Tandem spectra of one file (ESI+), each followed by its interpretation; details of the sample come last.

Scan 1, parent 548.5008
107.0499 / 19 (C7H7O+)
149.0598 / 49 (C9H9O2+)
163.1117 / 8 (C11H15O+)
167.0702 / 26 (C9H11O3+)
205.1222 / 5 (C13H17O2+)
219.1745 / 4 (C15H23O+)
419.3511 / 93 (C27H47O3+ (C8H19N lost))
475.4132 / 100 (C31H55O3+ (C4H11N lost))
531.4753 / 15 (C35H63O3+ (NH3 lost))
548.5017 / 61 (C35H66NO3+ (precursor))
Annotation: [M+NH4]+ of C35H62O3; probably Irganox 1076, CCCCCCCCCCCCCCCCCCOC(=O)CCc1cc(C(C)(C)C)c(O)c(C(C)(C)C)c1 or a near isomer. Likely class: Fatty Acyls. RT 8.2 min.
Candidates for C35H62O3 [M+NH4]+, with the chance of each: Irganox 1076, CCCCCCCCCCCCCCCCCCOC(=O)CCc1cc(C(C)(C)C)c(O)c(C(C)(C)C)c1, p=0.77; octadecyl 3-(2,3-ditert-butyl-4-hydroxyphenyl)propanoate, CCCCCCCCCCCCCCCCCCOC(=O)CCc1ccc(O)c(C(C)(C)C)c1C(C)(C)C, p=0.03; not listed, p=0.20

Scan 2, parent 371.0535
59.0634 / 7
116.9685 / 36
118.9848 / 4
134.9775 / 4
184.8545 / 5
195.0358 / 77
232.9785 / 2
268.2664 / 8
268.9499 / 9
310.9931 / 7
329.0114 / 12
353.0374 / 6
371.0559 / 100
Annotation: Reads as metal adduct ion. RT 8.3 min.

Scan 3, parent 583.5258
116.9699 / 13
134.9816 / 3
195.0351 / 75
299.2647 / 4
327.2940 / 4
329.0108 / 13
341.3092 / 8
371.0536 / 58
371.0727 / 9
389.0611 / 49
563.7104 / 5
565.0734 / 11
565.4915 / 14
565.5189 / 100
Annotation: Ion formula probably C36H71O5+. RT 8.3 min.

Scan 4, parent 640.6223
264.2653 / 3
282.2791 / 7 (C18H36NO+)
300.2871 / 5
338.2754 / 3
339.2841 / 4
340.2877 / 3 (C20H38NO3+)
340.3607 / 3 (C22H46NO+)
341.2983 / 4
342.3001 / 3 (C20H40NO3+)
371.0486 / 4
604.5966 / 6
605.5367 / 59
622.6122 / 52 (C40H80NO3+ (H2O lost))
640.6205 / 100 (C40H82NO4+ (precursor))
Annotation: Ion formula C40H82NO4+; adduct and structure open. Likely class: Sphingolipids. RT 8.3 min.

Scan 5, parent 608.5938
236.2370 / 31 (C16H30N+)
250.2524 / 14 (C17H32N+)
254.2483 / 5 (C16H32NO+)
268.2635 / 3
572.5728 / 10 (C39H74NO+ (2 H2O lost))
590.5845 / 100 (C39H76NO2+ (H2O lost))
608.5994 / 15 (C39H78NO3+ (precursor))
Annotation: A weak lead: Cer 39:1;O2, C39H77NO3, [M+H]+. RT 8.4 min.

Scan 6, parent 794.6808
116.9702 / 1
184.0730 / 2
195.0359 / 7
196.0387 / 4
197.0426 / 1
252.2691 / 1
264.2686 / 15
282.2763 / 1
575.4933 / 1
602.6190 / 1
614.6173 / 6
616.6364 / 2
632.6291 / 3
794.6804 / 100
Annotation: Precursor loses C6H10O5 to 632.6291, C6H12O6 to 614.6173. No confident formula. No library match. RT 8.5 min.

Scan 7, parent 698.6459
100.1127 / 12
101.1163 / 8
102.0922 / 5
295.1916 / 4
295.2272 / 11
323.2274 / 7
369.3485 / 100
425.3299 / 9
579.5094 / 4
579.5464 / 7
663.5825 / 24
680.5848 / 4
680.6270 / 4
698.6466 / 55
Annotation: Ion formula probably C46H84NO3+. RT 8.5 min.

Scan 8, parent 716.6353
267.2679 / 4 (C18H35O+)
341.3043 / 30 (C21H41O3+)
415.3409 / 24 (C24H47O5+)
607.5620 / 17 (C39H75O4+ (C3H11NO3 lost))
681.5995 / 100 (C42H81O6+ (H2O + NH3 lost))
699.6074 / 8
716.6346 / 33 (C42H86NO7+ (precursor))
Annotation: Tentatively CCCCCCCCCCCCCCCCCC(=O)OCC(O)COCC(CO)OC(=O)CCCCCCCCCCCCCCCCC or a related isomer (C42H82O7, [M+NH4]+). Likely class: Glycerolipids. RT 8.5 min.
Candidates for C42H82O7 [M+NH4]+, with the chance of each: CCCCCCCCCCCCCCCCCC(=O)OCC(O)COCC(O)COC(=O)CCCCCCCCCCCCCCCCC, p=0.12; CCCCCCCCCCCCCCCCCC(=O)OCC(COCC(O)CO)OC(=O)CCCCCCCCCCCCCCCCC, p=0.07; CCCCCCCCCCCCCCCCCC(=O)OC(CO)COCC(CO)OC(=O)CCCCCCCCCCCCCCCCC, p=0.06; CCCCCCCCCCCCCCCCCC(=O)OCC(O)COCC(CO)OC(=O)CCCCCCCCCCCCCCCCC, p=0.04; CCCCCCCCCCCCCCCCCC(=O)OCC(COC(=O)CCCCCCCCCCCCCCCCC)OCC(O)CO (in silico), p=0.03; not listed, p=0.68

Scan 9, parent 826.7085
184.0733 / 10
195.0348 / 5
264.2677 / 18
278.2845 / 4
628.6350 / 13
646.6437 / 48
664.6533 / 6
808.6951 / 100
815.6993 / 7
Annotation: Ion formula C49H96NO8+; adduct and structure open. RT 8.6 min.

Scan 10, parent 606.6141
265.2560 / 2
266.2842 / 31 (C18H36N+)
284.2946 / 6 (C18H38NO+)
340.3575 / 11 (C22H46NO+)
588.6028 / 35
604.5817 / 2
604.6139 / 1
606.6093 / 100
Annotation: Ion formula C40H80NO2+; adduct and structure open. Likely class: Sphingolipids. RT 8.7 min.
Candidates for C40H79NO2 [M+H]+, with the chance of each: N-[(E,2S,3R)-3-hydroxyoctadec-4-en-2-yl]docosanamide, CCCCCCCCCCCCCC=CC(O)C(C)NC(=O)CCCCCCCCCCCCCCCCCCCCC, p=0.43; CCCCCCCCCCCCCC=CC(O)CCNC(=O)CCCCCCCCCCCCCCCCCCCCC (in silico), p=0.03; CCCCCCCCCCCCCC=CCC(CO)NC(=O)CCCCCCCCCCCCCCCCCCCCC (in silico), p=0.03; not listed, p=0.51

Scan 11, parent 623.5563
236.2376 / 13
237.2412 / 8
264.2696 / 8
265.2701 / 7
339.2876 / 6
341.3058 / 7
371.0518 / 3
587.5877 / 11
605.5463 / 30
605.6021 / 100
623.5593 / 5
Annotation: Ion formula C39H75O5+; adduct and structure open. Much of the strong signal is not assigned to this ion. RT 8.7 min.

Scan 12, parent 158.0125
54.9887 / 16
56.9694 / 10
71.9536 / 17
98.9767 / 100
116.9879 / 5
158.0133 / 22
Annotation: Reads as inorganic or metal-containing ion. RT 8.7 min.

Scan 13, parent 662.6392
264.2686 / 7 (C18H34N+)
278.2834 / 35 (C19H36N+)
296.2927 / 5
626.6207 / 10 (C43H80NO+ (2 H2O lost))
644.6302 / 100 (C43H82NO2+ (H2O lost))
662.6402 / 22 (C43H84NO3+ (precursor))
Annotation: A weak lead: Cer 43:2;O2, C43H83NO3, [M+H]+. RT 8.7 min.

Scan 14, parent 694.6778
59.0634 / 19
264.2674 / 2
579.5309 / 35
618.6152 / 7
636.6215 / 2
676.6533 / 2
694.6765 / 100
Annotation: Reads as inorganic or metal-containing ion. RT 8.7 min.

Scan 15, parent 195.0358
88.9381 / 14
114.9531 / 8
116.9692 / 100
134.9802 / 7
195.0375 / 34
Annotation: Reads as inorganic or metal-containing ion. RT 8.7 min.

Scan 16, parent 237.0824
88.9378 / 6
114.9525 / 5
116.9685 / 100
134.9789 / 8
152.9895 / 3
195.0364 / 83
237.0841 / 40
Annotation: Reads as calcium adduct ion (CaC8H21O3S+). RT 8.7 min.

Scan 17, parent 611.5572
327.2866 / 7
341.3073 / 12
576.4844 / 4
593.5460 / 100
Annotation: Ion formula C38H75O5+; adduct and structure open. A better scan would help confirm this. RT 8.7 min.

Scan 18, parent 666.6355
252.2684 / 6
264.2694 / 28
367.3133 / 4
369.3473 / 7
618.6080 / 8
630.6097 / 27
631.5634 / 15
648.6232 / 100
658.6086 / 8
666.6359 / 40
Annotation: Ion formula probably C42H84NO4+. A better scan would help confirm this. RT 8.8 min.

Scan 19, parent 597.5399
59.0631 / 4
95.0837 / 5
341.3019 / 7
341.3175 / 3
550.6011 / 8
550.6252 / 11
579.5359 / 100 (C37H71O4+ (H2O lost))
579.5781 / 4
Annotation: Ion formula probably C37H73O5+. Another ion of the same compound would help confirm this. RT 8.8 min.

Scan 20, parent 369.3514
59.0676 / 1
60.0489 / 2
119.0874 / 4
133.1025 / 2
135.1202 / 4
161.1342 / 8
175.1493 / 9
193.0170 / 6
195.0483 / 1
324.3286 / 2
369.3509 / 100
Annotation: Ion formula C27H45+; adduct and structure open. A better scan would help confirm this. RT 8.9 min.

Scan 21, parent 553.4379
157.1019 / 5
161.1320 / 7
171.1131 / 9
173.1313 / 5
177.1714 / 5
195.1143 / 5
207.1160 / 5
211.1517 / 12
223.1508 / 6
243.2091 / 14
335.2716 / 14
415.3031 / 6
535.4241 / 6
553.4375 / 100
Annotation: Ion formula probably C40H57O+. A better scan would help confirm this. RT 8.9 min.

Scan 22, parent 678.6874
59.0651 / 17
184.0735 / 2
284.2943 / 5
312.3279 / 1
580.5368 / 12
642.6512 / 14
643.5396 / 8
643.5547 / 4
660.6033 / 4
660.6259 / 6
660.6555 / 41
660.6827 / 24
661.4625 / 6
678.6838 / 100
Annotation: Reads as inorganic or metal-containing ion. A better scan would help confirm this. RT 8.9 min.

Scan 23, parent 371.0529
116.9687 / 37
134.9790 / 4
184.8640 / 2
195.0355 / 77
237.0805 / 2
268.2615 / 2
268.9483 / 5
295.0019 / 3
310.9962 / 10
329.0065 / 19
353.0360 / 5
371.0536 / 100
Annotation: Reads as metal adduct ion. RT 8.9 min.

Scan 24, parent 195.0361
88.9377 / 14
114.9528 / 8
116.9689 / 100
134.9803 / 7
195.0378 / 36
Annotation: Reads as inorganic or metal-containing ion. RT 9.2 min.

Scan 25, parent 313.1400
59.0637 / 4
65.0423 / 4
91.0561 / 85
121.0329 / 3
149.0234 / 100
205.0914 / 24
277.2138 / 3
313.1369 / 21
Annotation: Ion formula probably C19H21O4+. A better scan would help confirm this. RT 9.2 min.

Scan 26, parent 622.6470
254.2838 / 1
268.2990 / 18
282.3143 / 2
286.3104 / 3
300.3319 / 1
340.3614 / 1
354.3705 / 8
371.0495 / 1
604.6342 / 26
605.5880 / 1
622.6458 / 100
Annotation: Ion formula C41H84NO2+; adduct and structure open. A better scan would help confirm this. RT 9.2 min.

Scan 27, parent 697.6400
59.0627 / 83
329.3303 / 26
340.2919 / 18
341.3138 / 12
369.3517 / 48 (C27H45+)
370.3589 / 82
382.3165 / 9
382.3510 / 12
398.3361 / 13
400.3315 / 10
580.5449 / 17 (C40H70NO+ (C2H15NO4 lost))
582.5428 / 78 (C36H72NO4+ (C6H13NO lost))
679.6785 / 100
680.6121 / 8
Annotation: Ion formula probably C42H85N2O5+. Another ion of the same compound would help confirm this. RT 9.2 min.

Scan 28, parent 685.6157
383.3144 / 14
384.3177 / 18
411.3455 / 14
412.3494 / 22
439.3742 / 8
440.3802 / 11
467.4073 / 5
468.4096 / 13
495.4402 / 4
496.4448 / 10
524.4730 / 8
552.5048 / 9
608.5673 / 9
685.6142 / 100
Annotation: Ion formula C41H82NO6+; adduct and structure open. What was isolated is the M+1 isotope of that ion. RT 9.2 min.

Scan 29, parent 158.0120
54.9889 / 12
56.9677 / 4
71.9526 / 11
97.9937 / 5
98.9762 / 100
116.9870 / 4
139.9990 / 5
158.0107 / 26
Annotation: Reads as inorganic or metal-containing ion. RT 9.2 min.

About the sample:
Organism: Homo sapiens
Clinical group: bipolar disorder (type I)
Material: fasted plasma
Method: positive mode QTOF
Dataset: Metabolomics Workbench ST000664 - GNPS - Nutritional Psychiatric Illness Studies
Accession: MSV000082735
